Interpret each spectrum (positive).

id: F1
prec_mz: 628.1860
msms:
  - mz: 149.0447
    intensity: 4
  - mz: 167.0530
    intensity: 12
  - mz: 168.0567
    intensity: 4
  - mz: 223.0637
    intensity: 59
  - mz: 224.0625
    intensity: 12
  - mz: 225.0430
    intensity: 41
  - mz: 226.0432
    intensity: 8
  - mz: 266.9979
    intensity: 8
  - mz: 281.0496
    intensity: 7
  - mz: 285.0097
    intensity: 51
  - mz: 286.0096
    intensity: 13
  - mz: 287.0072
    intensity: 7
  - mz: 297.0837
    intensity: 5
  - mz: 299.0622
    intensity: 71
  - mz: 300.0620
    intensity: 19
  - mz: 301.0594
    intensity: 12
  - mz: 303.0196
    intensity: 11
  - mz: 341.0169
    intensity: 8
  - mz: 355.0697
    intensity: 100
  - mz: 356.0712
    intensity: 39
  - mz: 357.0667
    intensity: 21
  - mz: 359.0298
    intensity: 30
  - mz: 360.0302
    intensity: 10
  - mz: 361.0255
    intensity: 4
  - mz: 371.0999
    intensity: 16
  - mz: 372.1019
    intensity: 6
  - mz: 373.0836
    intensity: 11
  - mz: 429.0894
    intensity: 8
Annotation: Likely siloxane background ion. (p = 0.95). RT 11.4 min.

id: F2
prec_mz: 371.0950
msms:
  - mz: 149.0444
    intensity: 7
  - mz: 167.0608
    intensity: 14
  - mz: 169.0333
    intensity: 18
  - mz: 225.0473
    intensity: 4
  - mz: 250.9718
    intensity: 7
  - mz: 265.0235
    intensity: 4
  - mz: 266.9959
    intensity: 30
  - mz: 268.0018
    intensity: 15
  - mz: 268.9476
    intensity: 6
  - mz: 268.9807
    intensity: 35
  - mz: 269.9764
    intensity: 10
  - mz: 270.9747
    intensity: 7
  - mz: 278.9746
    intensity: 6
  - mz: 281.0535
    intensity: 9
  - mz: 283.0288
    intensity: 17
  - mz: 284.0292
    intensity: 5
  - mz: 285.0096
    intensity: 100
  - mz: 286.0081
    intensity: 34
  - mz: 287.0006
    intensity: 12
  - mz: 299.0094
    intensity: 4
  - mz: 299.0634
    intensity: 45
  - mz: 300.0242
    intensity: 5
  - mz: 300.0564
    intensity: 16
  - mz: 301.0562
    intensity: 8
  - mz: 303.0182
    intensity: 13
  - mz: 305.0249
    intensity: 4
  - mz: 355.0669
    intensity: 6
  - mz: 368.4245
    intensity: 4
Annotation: Likely siloxane background ion. (p = 0.95). RT 11.4 min.

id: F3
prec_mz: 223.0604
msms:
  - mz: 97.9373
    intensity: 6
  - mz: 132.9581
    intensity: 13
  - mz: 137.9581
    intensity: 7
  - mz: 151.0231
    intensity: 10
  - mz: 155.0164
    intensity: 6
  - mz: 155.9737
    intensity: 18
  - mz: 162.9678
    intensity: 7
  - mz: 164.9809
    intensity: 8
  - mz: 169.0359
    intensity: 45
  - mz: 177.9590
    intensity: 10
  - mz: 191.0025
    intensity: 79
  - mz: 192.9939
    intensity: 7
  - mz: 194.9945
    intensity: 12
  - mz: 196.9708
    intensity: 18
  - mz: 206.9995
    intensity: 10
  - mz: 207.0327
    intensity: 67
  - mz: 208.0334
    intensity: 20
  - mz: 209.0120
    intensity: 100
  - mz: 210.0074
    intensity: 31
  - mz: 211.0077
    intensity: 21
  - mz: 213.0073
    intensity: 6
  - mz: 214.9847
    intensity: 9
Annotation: Tentative composition C11H11O5+. Possibly formed in the source. Some main peaks are unassigned, so the spectrum may be mixed. RT 11.4 min.

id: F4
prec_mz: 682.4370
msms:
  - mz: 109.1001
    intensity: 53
    label: "C8H13+"
  - mz: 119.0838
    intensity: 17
    label: "C9H11+"
  - mz: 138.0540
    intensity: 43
    label: "C7H8NO2+"
  - mz: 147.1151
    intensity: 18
    label: "C11H15+"
  - mz: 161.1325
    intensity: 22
    label: "C12H17+"
  - mz: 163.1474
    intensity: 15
    label: "C12H19+"
  - mz: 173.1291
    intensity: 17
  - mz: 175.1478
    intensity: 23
    label: "C13H19+"
  - mz: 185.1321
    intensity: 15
    label: "C14H17+"
  - mz: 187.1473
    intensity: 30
    label: "C14H19+"
  - mz: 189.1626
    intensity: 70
    label: "C14H21+"
  - mz: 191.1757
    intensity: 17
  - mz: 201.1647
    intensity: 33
    label: "C15H21+"
  - mz: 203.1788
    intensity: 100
    label: "C15H23+"
  - mz: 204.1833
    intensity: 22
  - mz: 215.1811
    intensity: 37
    label: "C16H23+"
  - mz: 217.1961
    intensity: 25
    label: "C16H25+"
  - mz: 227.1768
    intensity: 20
    label: "C17H23+"
  - mz: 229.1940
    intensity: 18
    label: "C17H25+"
  - mz: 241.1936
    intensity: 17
    label: "C18H25+"
  - mz: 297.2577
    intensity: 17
    label: "C22H33+"
  - mz: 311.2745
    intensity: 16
    label: "C23H35+"
  - mz: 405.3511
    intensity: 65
    label: "C30H45+"
  - mz: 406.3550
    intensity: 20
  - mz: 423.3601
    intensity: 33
    label: "C30H47O+"
  - mz: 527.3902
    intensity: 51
    label: "C37H51O2+ (C7H9NO3 lost)"
  - mz: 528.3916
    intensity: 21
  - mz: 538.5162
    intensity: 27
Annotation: Tentatively 7-Epizucchini factor A, CC1(COC(=O)c2ccccc2)CCC2(C)CCC3(C)C4=C(CCC3(C)C2C1)C1(C)CCC(OC(=O)c2ccc(N)cc2)C(C)(C)C1CC4O or a related isomer (C44H59NO5, [M+H]+). (p = 0.51). RT 11.5 min.
Candidates for C44H59NO5 [M+H]+, with the chance of each: 7-Epizucchini factor A, CC1(COC(=O)c2ccccc2)CCC2(C)CCC3(C)C4=C(CCC3(C)C2C1)C1(C)CCC(OC(=O)c2ccc(N)cc2)C(C)(C)C1CC4O (27%); not listed (73%)

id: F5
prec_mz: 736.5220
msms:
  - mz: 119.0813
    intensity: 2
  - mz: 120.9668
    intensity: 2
    label: "C2H2O4P+"
  - mz: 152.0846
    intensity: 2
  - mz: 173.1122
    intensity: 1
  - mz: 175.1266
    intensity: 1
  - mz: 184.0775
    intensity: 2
    label: "C12H10NO+"
  - mz: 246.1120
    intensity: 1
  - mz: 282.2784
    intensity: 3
    label: "C18H36NO+"
  - mz: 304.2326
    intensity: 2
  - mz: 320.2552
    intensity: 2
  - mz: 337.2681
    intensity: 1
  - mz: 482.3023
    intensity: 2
    label: "C26H45NO5P+"
  - mz: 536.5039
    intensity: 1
    label: "C34H66NO3+"
  - mz: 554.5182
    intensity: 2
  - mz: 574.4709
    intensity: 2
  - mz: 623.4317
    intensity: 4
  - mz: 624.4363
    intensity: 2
    label: "C35H63NO6P+ (C7H12O lost)"
  - mz: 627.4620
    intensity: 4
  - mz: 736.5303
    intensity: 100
    label: "precursor"
Annotation: Tentative composition C42H75NO7P+. This scan alone may not settle the call. (p = 0.66). RT 12.3 min.

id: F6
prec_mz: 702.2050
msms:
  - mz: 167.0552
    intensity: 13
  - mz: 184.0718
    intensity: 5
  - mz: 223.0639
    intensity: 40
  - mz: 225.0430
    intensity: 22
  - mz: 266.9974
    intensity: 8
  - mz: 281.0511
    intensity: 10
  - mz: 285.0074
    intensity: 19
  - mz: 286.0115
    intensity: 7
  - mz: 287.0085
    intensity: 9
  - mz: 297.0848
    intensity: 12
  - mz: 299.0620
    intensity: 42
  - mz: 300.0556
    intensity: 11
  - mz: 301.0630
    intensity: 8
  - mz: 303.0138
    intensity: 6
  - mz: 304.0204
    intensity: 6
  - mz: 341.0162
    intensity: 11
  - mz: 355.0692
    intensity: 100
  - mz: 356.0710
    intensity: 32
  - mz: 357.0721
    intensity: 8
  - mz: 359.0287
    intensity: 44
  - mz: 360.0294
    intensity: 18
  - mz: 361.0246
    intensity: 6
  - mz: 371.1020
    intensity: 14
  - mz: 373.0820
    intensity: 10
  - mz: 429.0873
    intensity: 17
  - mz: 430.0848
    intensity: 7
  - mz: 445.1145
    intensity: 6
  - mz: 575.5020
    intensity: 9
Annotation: Likely siloxane background ion. (p = 0.95). RT 12.6 min.

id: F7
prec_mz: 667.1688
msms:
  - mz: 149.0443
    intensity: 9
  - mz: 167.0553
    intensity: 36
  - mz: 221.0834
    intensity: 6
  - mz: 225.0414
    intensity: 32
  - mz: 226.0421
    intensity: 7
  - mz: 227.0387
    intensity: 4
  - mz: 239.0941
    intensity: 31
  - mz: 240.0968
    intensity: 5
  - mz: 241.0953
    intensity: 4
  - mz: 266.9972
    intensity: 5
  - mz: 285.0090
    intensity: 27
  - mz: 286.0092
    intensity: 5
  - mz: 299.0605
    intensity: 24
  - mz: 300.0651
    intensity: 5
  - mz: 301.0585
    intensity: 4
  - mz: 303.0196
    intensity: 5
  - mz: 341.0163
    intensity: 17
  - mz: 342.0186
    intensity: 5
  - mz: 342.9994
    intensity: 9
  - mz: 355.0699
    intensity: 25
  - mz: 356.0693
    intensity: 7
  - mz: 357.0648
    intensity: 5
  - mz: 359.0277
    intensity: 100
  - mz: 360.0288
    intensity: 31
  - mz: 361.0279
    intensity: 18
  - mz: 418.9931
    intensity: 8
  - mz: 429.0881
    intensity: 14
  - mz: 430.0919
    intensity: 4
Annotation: Likely siloxane background ion. (p = 0.95). RT 12.6 min.

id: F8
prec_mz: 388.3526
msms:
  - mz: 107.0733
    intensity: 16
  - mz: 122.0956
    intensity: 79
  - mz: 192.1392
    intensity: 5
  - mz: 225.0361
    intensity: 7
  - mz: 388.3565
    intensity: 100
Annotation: Likely N-cyclohexyloctadecanamide, CCCCCCCCCCCCCCCCCC(=O)NC1CCCCC1 or a close isomer (C24H47NO, [M+Na]+). Another ion of the same compound would help confirm this. (p = 0.72). RT 12.9 min.

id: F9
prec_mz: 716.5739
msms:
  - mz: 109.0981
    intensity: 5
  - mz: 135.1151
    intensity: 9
    label: "C10H15+"
  - mz: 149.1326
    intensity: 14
    label: "C11H17+"
  - mz: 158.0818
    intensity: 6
    label: "C7H12NO3+"
  - mz: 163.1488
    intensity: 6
    label: "C12H19+"
  - mz: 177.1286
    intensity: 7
    label: "C12H17O+"
  - mz: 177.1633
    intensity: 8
    label: "C13H21+"
  - mz: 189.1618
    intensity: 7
    label: "C14H21+"
  - mz: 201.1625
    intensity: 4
    label: "C15H21+"
  - mz: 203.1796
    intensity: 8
    label: "C15H23+"
  - mz: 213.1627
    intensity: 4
    label: "C16H21+"
  - mz: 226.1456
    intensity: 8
    label: "C12H20NO3+"
  - mz: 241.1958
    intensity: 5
    label: "C18H25+"
  - mz: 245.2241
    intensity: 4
    label: "C18H29+"
  - mz: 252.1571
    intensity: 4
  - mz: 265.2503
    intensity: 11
    label: "C18H33O+"
  - mz: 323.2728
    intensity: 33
    label: "C24H35+"
  - mz: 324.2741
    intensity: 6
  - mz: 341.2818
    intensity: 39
    label: "C24H37O+"
  - mz: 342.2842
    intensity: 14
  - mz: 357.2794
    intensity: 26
    label: "C24H37O2+"
  - mz: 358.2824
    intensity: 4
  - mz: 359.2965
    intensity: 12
    label: "C24H39O2+"
  - mz: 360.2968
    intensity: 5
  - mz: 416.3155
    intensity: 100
    label: "C26H42NO3+"
  - mz: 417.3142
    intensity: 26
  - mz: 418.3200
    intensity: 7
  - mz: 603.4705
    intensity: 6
    label: "C41H63O3+ (C3H15NO3 lost)"
Annotation: Likely formula C44H77NO6 ([M+H]+, ion C44H78NO6+). (p = 0.78). RT 13.4 min.
Candidates for C44H77NO6 [M+H]+, with the chance of each: CCCCCCC(O)CCCCCCCCCCC(=O)OC1CCC2(C)C(CCC3C2CCC2(C)C(C(C)CCC(=O)NCC(=O)O)CCC32)C1 (in silico) (17%); not listed (83%)

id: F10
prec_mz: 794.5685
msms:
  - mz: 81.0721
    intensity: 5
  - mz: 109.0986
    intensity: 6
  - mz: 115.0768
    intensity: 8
    label: "C6H11O2+"
  - mz: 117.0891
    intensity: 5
    label: "C6H13O2+"
  - mz: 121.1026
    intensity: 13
    label: "C9H13+"
  - mz: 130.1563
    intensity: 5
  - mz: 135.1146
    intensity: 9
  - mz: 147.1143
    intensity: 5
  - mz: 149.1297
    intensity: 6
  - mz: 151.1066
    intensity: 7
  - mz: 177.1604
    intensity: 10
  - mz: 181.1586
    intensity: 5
    label: "C12H21O+"
  - mz: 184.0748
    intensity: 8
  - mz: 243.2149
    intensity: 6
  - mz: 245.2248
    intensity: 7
    label: "C18H29+"
  - mz: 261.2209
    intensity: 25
    label: "C18H29O+"
  - mz: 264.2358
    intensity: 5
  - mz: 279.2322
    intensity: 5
    label: "C18H31O2+"
  - mz: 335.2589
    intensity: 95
    label: "C21H35O3+"
  - mz: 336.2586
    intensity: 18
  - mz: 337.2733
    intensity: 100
    label: "C21H37O3+"
  - mz: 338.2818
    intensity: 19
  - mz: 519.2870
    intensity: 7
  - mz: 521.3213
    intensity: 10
    label: "C26H50O8P+"
  - mz: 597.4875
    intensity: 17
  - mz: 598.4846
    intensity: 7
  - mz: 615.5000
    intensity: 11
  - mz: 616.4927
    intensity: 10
    label: "C38H66NO5+ (C7H15O3P lost)"
Annotation: Likely the lipid PA 42:6 (C45H77O8P, [M+NH4]+). (p = 0.71). RT 13.5 min.

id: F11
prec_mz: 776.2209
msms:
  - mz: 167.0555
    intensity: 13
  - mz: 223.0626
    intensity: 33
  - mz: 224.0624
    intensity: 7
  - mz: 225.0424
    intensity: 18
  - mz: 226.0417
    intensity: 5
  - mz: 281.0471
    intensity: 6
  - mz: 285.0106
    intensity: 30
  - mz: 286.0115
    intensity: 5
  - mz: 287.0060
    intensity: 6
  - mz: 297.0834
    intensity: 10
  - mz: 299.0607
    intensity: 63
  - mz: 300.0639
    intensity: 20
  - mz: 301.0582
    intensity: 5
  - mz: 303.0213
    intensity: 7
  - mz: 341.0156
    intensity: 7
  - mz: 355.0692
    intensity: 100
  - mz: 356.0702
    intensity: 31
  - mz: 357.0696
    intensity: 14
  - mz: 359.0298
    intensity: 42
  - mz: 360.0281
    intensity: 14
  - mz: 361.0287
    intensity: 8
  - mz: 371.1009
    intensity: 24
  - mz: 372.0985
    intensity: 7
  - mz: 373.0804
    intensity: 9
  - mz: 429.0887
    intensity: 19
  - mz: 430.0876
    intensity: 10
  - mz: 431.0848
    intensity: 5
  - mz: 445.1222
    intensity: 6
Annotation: Likely siloxane background ion. (p = 0.95). RT 13.5 min.

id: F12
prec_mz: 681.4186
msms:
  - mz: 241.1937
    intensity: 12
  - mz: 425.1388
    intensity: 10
    label: "C19H22N4NaO6+"
  - mz: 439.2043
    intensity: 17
    label: "C24H32NaO6+"
  - mz: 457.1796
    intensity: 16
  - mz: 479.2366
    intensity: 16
    label: "C27H36NaO6+"
  - mz: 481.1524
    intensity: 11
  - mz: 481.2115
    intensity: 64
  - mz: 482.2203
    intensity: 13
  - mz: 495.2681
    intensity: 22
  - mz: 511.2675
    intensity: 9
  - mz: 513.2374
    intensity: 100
    label: "C24H34N4NaO7+ (C12H24 lost)"
  - mz: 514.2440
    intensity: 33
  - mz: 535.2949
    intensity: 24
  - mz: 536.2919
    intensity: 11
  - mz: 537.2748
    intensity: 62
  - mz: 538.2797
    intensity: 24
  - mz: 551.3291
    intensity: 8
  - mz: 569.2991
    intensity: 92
    label: "C28H42N4NaO7+ (C8H16 lost)"
  - mz: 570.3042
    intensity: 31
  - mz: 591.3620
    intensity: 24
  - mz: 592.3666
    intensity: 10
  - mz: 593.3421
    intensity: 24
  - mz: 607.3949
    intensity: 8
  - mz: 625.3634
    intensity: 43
    label: "C32H50N4NaO7+ (C4H8 lost)"
  - mz: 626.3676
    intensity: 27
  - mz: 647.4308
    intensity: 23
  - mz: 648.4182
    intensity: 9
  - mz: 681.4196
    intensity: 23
    label: "precursor"
Annotation: Tentative composition C36H58N4NaO7+. This spectrum alone may not be enough to confirm it. (p = 0.54). RT 13.5 min.
Candidates for C36H58N4O7 [M+Na]+, with the chance of each: Fusaristatin A, C=C1NC(=O)C(C)C(CCC(C)C(=O)C=CC(C)=CCCC(C)CCCCCC)OC(=O)C(CCC(N)=O)NC(=O)C(C)CNC1=O (23%); not listed (77%)

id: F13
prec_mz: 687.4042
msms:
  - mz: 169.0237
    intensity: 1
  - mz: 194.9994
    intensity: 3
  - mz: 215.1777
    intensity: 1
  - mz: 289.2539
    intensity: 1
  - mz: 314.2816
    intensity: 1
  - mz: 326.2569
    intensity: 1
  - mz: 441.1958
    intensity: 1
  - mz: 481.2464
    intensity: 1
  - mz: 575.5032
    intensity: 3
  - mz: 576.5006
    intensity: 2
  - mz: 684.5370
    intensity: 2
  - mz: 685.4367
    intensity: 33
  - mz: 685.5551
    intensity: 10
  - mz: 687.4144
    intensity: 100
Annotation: Tentative composition C44H56NaO5+. Another ion of the same compound would help confirm this. RT 13.6 min.

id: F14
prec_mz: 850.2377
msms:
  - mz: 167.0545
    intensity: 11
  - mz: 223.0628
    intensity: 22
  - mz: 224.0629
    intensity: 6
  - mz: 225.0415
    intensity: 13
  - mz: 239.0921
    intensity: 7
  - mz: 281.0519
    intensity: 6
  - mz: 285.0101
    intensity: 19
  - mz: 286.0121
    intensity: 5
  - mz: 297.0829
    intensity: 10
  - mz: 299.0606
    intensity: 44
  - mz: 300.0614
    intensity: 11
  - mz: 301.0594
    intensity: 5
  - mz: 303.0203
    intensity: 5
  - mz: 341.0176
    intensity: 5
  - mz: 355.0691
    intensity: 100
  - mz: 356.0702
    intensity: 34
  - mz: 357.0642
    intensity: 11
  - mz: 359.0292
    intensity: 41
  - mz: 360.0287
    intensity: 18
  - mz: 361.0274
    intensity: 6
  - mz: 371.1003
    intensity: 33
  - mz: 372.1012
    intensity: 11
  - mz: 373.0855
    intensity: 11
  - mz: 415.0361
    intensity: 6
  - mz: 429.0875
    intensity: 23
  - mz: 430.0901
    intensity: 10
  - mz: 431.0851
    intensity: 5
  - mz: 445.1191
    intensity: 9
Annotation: Likely siloxane background ion. (p = 0.95). RT 14.3 min.

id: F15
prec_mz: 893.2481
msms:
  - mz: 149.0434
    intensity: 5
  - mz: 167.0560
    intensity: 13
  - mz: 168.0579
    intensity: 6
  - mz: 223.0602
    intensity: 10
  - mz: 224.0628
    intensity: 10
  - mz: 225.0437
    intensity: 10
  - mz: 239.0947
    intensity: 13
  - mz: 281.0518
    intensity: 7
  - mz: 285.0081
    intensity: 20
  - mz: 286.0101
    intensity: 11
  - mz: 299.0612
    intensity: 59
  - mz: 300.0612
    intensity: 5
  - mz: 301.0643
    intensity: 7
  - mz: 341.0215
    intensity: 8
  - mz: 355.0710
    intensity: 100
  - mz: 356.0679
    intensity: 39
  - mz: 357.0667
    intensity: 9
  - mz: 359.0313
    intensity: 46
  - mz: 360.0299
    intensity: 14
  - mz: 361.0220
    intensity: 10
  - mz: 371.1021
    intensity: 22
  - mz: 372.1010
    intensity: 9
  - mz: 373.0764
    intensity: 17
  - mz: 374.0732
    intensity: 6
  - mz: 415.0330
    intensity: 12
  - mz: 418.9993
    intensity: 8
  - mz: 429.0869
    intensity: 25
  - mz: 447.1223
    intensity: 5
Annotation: Likely siloxane background ion. (p = 0.95). RT 14.3 min.

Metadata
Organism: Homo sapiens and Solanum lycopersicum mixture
MS platform: maXis
Preparation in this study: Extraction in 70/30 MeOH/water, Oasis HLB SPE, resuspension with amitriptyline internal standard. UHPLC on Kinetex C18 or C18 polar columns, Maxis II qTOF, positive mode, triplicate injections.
Run details: extract: 70/30 methanol/water, SPE Oasis HLB; serum percent: 0; material: mixture of human serum (NIST SRM 1950), human fecal extracts and tomato seedling extract
Title: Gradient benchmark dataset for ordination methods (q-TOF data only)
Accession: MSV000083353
